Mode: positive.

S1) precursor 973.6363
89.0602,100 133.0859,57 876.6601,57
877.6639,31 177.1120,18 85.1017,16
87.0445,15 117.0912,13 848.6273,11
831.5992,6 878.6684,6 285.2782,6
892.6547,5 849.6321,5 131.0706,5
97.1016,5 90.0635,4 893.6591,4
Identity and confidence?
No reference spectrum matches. No confident formula. Low-mass fragments fit 133.0859 C6H13O3+, 117.0912 C6H13O2+, 89.0602 C4H9O2+, 87.0445 C4H7O2+, 85.1017 C6H13+. Retention time: 364 s.

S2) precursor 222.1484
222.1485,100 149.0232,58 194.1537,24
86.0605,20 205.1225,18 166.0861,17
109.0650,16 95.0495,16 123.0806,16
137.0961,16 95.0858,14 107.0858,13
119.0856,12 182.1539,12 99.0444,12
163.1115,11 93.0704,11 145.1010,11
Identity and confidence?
Ion formula C13H20NO2+; adduct and structure open. A better scan would help confirm this. Retention time: 239 s.
Fragment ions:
222.1485: C13H20NO2+ (precursor)
205.1225: C13H17O2+
194.1537: C12H20NO+
166.0861: C9H12NO2+
163.1115: C11H15O+
145.1010: C11H13+
137.0961: C9H13O+
119.0856: C9H11+
109.0650: C7H9O+
107.0858: C8H11+
99.0444: C5H7O2+
95.0858: C7H11+
95.0495: C6H7O+
93.0704: C7H9+
86.0605: C4H8NO+

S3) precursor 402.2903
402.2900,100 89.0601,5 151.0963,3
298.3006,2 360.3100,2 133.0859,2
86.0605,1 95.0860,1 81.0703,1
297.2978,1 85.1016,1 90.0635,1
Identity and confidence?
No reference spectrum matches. No confident formula. Low-mass fragments fit 133.0859 C6H13O3+, 95.0860 C7H11+, 89.0601 C4H9O2+, 86.0605 C4H8NO+, 85.1016 C6H13+, 81.0703 C6H9+. Retention time: 316 s.

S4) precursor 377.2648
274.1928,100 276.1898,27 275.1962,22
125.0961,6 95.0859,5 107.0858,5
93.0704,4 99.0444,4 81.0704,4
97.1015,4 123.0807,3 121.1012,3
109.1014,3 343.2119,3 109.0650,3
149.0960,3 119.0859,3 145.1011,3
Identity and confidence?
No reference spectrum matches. No confident formula. Low-mass fragments fit 107.0858 C8H11+, 95.0859 C7H11+. Retention time: 277 s.

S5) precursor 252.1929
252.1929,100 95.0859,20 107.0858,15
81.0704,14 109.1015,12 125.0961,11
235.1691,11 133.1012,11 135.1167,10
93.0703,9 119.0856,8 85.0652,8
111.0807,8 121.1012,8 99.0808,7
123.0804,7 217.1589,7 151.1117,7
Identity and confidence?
C13H27NNaO2+; most likely C13H27NO2 as [M+Na]+. No structure assigned. Likely class: Fatty Acyls. This ion alone may not settle the call. Retention time: 266 s.
Fragment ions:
252.1929: C13H27NNaO2+ (precursor)
151.1117: C10H15O+
135.1167: C10H15+
133.1012: C10H13+
121.1012: C9H13+
119.0856: C9H11+
111.0807: C7H11O+
109.1015: C8H13+
107.0858: C8H11+
99.0808: C6H11O+
95.0859: C7H11+
93.0703: C7H9+
85.0652: C5H9O+
81.0704: C6H9+

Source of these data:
Listed for the study as a whole: Homo sapiens, environmental samples
Acquired on: Orbitrap (Q-Exactive)
Study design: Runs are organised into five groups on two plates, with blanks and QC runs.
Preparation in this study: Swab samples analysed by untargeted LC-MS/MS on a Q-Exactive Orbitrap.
Material: swab
